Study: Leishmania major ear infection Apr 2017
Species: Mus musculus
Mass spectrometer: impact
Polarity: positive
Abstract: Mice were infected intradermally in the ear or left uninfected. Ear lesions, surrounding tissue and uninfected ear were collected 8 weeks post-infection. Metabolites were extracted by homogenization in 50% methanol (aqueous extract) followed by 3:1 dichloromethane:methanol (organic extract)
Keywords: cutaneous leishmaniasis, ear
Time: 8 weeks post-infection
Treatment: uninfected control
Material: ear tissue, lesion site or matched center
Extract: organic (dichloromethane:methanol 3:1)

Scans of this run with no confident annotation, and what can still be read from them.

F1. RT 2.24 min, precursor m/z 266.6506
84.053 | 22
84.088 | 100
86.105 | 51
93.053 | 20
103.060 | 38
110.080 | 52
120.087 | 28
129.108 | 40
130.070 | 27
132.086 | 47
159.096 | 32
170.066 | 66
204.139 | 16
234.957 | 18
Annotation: Not annotated.

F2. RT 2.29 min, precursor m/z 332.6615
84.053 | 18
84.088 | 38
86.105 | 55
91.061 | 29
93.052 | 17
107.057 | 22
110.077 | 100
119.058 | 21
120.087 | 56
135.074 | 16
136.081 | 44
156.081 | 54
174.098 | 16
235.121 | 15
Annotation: Not annotated.

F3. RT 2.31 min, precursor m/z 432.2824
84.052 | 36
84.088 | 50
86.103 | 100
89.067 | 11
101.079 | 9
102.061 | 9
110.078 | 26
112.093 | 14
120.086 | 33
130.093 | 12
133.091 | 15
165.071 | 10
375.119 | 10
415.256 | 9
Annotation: No annotation.

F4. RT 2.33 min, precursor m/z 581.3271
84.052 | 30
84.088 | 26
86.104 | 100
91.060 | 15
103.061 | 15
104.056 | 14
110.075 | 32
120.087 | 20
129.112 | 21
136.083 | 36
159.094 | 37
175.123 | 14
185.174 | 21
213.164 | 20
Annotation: No annotation.

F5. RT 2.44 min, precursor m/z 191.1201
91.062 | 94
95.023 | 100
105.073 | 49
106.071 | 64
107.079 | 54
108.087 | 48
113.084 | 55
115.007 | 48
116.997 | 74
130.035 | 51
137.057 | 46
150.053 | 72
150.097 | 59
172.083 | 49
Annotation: No confident match or formula.

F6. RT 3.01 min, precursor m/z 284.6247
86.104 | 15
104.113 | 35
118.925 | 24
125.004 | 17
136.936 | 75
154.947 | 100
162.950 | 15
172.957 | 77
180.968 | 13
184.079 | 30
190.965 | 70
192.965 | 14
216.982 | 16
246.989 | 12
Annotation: Reads as inorganic or metal-containing ion.

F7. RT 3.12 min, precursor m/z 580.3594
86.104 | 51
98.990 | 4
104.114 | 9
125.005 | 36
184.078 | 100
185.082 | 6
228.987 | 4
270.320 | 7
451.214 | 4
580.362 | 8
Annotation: A weak lead: PC 20:1;O, C28H54NO9P, [M+H]+.
Peak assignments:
184.078 C12H10NO+
451.214 C20H36O9P+
580.362 C28H55NO9P+ precursor

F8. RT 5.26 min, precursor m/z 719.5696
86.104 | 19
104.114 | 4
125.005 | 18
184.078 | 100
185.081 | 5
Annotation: Best ion formula, uncertain: C39H80N2O7P+. A better scan would help confirm this.
Peak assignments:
184.078 C12H10NO+

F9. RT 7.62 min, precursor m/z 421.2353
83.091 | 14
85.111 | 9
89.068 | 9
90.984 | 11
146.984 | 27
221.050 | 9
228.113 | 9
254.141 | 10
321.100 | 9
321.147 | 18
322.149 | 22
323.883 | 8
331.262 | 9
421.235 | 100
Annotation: Tri(butoxyethyl)phosphate, CCCCOCCOP(=O)(OCCOCCCC)OCCOCCCC; C18H39O7P, [M+Na]+. No standard was run.
